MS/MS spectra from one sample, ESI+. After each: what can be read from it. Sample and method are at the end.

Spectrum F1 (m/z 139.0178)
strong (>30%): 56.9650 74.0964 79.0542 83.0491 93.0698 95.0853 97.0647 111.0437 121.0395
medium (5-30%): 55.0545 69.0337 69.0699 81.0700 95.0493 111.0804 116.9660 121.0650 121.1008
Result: Small ions: 55.0545 C4H7+. Formula: undetermined. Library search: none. Retention 5.1 min.

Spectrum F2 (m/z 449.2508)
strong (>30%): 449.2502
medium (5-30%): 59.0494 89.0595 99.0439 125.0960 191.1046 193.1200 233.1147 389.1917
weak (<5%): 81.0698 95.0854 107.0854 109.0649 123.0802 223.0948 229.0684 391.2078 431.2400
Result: Ion C23H38NaO7+, likely [M+Na]+ of C23H38O7; structure open. A better scan would help confirm this. (p = 0.75). Retention 5.0 min.
Fragment ions: 449.2502 precursor; 431.2400 C23H36NaO6+ (H2O lost); 391.2078 C20H32NaO6+ (C3H6O lost); 233.1147 C12H18NaO3+; 229.0684 C8H14NaO6+; 223.0948 C10H16NaO4+; 193.1200 C10H18NaO2+; 191.1046 C10H16NaO2+; 125.0960 C8H13O+; 123.0802 C8H11O+; 109.0649 C7H9O+; 107.0854 C8H11+; 99.0439 C5H7O2+; 95.0854 C7H11+; 89.0595 C4H9O2+; 81.0698 C6H9+; 59.0494 C3H7O+

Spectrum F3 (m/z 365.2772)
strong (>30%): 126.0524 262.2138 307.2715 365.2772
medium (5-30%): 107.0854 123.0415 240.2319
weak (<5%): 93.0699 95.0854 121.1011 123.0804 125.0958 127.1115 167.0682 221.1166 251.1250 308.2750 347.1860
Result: [M+Na]+ of C19H38N2O3; probably Lauramidopropyl betaine, CCCCCCCCCCCC(=O)NCCC[N+](C)(C)CC(=O)[O-] or a near isomer. (p = 0.82). Retention 5.1 min.
Ranked candidates for C19H38N2O3 [M+Na]+: Lauramidopropyl betaine, CCCCCCCCCCCC(=O)NCCC[N+](C)(C)CC(=O)[O-]: 82%; something else: 18%
Fragment ions: 365.2772 precursor; 307.2715 C17H36N2NaO+ (C2H2O2 lost); 262.2138 C15H29NNaO+; 240.2319 C15H30NO+; 167.0682 C7H12NaO3+; 127.1115 C8H15O+; 126.0524 C4H9NNaO2+; 125.0958 C8H13O+; 123.0804 C8H11O+; 123.0415 C5H8NaO2+; 121.1011 C9H13+; 107.0854 C8H11+; 95.0854 C7H11+; 93.0699 C7H9+

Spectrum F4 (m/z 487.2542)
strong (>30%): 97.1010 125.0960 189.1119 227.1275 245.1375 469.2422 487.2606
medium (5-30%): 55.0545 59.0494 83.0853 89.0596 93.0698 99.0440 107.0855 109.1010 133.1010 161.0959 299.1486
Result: Best ion formula, uncertain: C24H39O10+. Retention 5.1 min.
Fragment ions: 469.2422 C24H37O9+ (H2O lost); 299.1486 C15H23O6+; 245.1375 C12H21O5+; 227.1275 C12H19O4+; 189.1119 C9H17O4+; 161.0959 C11H13O+; 133.1010 C10H13+; 125.0960 C8H13O+; 109.1010 C8H13+; 107.0855 C8H11+; 99.0440 C5H7O2+; 97.1010 C7H13+; 93.0698 C7H9+; 89.0596 C4H9O2+; 83.0853 C6H11+; 59.0494 C3H7O+; 55.0545 C4H7+

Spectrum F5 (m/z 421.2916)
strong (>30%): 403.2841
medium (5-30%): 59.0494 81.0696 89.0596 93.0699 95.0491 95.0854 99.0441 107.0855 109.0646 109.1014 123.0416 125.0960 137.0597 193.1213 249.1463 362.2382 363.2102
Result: Small ions: 137.0597 C8H9O2+, 125.0960 C8H13O+, 109.1014 C8H13+, 109.0646 C7H9O+, 107.0855 C8H11+, 99.0441 C5H7O2+, 95.0854 C7H11+, 95.0491 C6H7O+, 93.0699 C7H9+, 89.0596 C4H9O2+, 81.0696 C6H9+, 59.0494 C3H7O+. Possible markers: 89.0596 (polyethylene glycol unit). Formula: undetermined. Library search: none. Retention 5.0 min.

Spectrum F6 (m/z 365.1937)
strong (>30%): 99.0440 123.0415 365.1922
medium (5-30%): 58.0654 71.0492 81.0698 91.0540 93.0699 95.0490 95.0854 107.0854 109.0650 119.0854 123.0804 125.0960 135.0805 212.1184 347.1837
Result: Best ion formula, uncertain: C18H30NaO6+. A better scan would help confirm this. (p = 0.53). Retention 5.1 min.
Fragment ions: 365.1922 precursor; 212.1184 C15H16O+•; 135.0805 C9H11O+; 125.0960 C8H13O+; 123.0804 C8H11O+; 123.0415 C5H8NaO2+; 119.0854 C9H11+; 109.0650 C7H9O+; 107.0854 C8H11+; 99.0440 C5H7O2+; 95.0854 C7H11+; 95.0490 C6H7O+; 93.0699 C7H9+; 91.0540 C7H7+; 81.0698 C6H9+; 71.0492 C4H7O+

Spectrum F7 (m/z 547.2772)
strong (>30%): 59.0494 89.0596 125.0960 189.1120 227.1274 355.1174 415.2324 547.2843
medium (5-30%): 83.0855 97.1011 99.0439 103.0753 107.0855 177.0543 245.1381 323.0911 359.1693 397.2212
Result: Small ions: 125.0960 C8H13O+, 107.0855 C8H11+, 103.0753 C5H11O2+, 99.0439 C5H7O2+, 97.1011 C7H13+, 89.0596 C4H9O2+, 83.0855 C6H11+, 59.0494 C3H7O+. Possible markers: 89.0596 (polyethylene glycol unit). Formula candidates: C25H44N2O9P+ (95% of fragment height); C30H40N2NaO6+ (100% of fragment height). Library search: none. Retention 5.2 min.

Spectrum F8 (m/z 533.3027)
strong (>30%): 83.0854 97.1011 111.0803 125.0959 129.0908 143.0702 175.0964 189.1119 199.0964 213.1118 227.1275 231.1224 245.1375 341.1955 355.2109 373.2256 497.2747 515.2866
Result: Small ions: 143.0702 C7H11O3+, 129.0908 C7H13O2+, 125.0959 C8H13O+, 111.0803 C7H11O+, 97.1011 C7H13+, 83.0854 C6H11+. Formula: undetermined. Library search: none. Retention 5.1 min.

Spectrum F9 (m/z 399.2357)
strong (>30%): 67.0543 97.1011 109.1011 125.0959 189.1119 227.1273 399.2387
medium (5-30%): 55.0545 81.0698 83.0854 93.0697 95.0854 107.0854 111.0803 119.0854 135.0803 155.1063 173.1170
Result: Ion C21H35O7+, likely [M+H]+ of C21H34O7; structure open. (p = 0.72). Retention 5.1 min.
Fragment ions: 399.2387 precursor; 227.1273 C12H19O4+; 189.1119 C9H17O4+; 173.1170 C9H17O3+; 155.1063 C9H15O2+; 135.0803 C9H11O+; 125.0959 C8H13O+; 119.0854 C9H11+; 111.0803 C7H11O+; 109.1011 C8H13+; 107.0854 C8H11+; 97.1011 C7H13+; 95.0854 C7H11+; 93.0697 C7H9+; 83.0854 C6H11+; 81.0698 C6H9+; 67.0543 C5H7+; 55.0545 C4H7+

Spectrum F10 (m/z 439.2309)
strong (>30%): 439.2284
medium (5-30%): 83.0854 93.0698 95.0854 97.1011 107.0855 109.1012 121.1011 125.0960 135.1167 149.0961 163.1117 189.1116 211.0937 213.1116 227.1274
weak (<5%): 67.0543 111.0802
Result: Ion C21H36NaO8+, likely [M+Na]+ of C21H36O8; structure open. A better scan would help confirm this. (p = 0.82). Retention 5.0 min.
Fragment ions: 439.2284 precursor; 227.1274 C12H19O4+; 213.1116 C11H17O4+; 211.0937 C9H16NaO4+; 189.1116 C9H17O4+; 163.1117 C11H15O+; 149.0961 C10H13O+; 135.1167 C10H15+; 125.0960 C8H13O+; 121.1011 C9H13+; 111.0802 C7H11O+; 109.1012 C8H13+; 107.0855 C8H11+; 97.1011 C7H13+; 95.0854 C7H11+; 93.0698 C7H9+; 83.0854 C6H11+; 67.0543 C5H7+

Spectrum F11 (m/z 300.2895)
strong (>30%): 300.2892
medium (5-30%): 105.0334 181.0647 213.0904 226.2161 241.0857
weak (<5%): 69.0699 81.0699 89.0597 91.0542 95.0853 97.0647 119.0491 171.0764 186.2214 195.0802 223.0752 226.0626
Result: Best ion formula, uncertain: C18H38NO2+. Retention 5.0 min.

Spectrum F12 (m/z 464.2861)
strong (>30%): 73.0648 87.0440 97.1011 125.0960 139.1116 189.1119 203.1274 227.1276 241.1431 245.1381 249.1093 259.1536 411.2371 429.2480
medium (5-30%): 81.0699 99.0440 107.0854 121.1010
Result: Best ion formula, uncertain: C22H42NO9+. Retention 5.0 min.
Fragment ions: 429.2480 C22H37O8+ (H2O + NH3 lost); 411.2371 C22H35O7+ (2 H2O + NH3 lost); 259.1536 C13H23O5+; 245.1381 C12H21O5+; 241.1431 C13H21O4+; 227.1276 C12H19O4+; 203.1274 C10H19O4+; 189.1119 C9H17O4+; 139.1116 C9H15O+; 125.0960 C8H13O+; 121.1010 C9H13+; 107.0854 C8H11+; 99.0440 C5H7O2+; 97.1011 C7H13+; 87.0440 C4H7O2+; 81.0699 C6H9+; 73.0648 C4H9O+

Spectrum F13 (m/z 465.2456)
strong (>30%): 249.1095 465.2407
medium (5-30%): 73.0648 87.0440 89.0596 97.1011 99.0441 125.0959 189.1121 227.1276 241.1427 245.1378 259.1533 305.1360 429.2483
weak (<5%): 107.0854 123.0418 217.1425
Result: Small ions: 125.0959 C8H13O+, 107.0854 C8H11+, 99.0441 C5H7O2+, 97.1011 C7H13+, 89.0596 C4H9O2+, 87.0440 C4H7O2+, 73.0648 C4H9O+. Formula candidates: C23H38NaO8+ (100% of fragment height). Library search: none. Retention 5.0 min.

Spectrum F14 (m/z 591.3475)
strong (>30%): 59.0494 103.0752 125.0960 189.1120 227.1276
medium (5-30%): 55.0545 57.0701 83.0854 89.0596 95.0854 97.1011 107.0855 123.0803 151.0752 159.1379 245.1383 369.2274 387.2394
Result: Best ion formula, uncertain: C28H51N2O11+. Another ion of the same compound would help confirm this. (p = 0.62). Retention 5.1 min.
Fragment ions: 369.2274 C20H33O6+; 245.1383 C12H21O5+; 227.1276 C12H19O4+; 189.1120 C9H17O4+; 159.1379 C9H19O2+; 151.0752 C9H11O2+; 125.0960 C8H13O+; 123.0803 C8H11O+; 107.0855 C8H11+; 103.0752 C5H11O2+; 97.1011 C7H13+; 95.0854 C7H11+; 89.0596 C4H9O2+; 83.0854 C6H11+; 59.0494 C3H7O+; 57.0701 C4H9+; 55.0545 C4H7+

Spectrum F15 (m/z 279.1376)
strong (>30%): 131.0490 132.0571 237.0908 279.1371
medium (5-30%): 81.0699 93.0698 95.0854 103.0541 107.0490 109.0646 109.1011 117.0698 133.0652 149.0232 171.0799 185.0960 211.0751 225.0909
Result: Best ion formula, uncertain: C19H19O2+. (p = 0.68). Retention 5.1 min.
Fragment ions: 279.1371 precursor; 237.0908 C16H13O2+ (C3H6 lost); 225.0909 C15H13O2+ (C4H6 lost); 211.0751 C14H11O2+ (C5H8 lost); 185.0960 C13H13O+ (C6H6O lost); 171.0799 C12H11O+; 133.0652 C9H9O+; 132.0571 C9H8O+•; 131.0490 C9H7O+; 117.0698 C9H9+; 109.1011 C8H13+; 109.0646 C7H9O+; 107.0490 C7H7O+; 103.0541 C8H7+; 95.0854 C7H11+; 93.0698 C7H9+; 81.0699 C6H9+

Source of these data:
Source given for the study: built environment
Mass spectrometer: Q Exactive
Preparation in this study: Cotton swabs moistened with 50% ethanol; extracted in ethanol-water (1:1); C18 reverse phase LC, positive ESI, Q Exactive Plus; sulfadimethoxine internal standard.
Method: C18 positive ESI Q Exactive Plus
Setting: office building
Surface location: floor_addIfOfficeOrLab
Extract: 50% ethanol
Material: vinyl surface swab
Project: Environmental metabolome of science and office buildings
